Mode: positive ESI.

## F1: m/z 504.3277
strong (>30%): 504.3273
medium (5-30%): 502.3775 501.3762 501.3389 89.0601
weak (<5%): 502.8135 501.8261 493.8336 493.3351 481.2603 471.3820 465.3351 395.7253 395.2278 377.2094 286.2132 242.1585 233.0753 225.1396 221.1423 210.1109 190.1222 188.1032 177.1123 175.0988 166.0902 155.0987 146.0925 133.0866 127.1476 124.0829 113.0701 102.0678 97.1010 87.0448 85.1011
By mass alone: 133.0866 C6H13O3+, 89.0601 C4H9O2+, 85.1011 C6H13+. Formula: undetermined. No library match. Retention time: 6.9 min.

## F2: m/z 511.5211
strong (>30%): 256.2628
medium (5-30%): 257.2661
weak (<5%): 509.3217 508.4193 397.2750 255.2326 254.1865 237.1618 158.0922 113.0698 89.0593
Possibly a dimer of the ion at 256.2628. Candidate ion formulas, none certain: C32H67N2O2+ 0.34. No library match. Retention time: 6.9 min.

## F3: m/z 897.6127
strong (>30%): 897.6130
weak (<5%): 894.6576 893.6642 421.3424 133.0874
Best ion formula, uncertain: C44H90NaO16+. This ion alone may not settle the call. Retention time: 6.9 min.
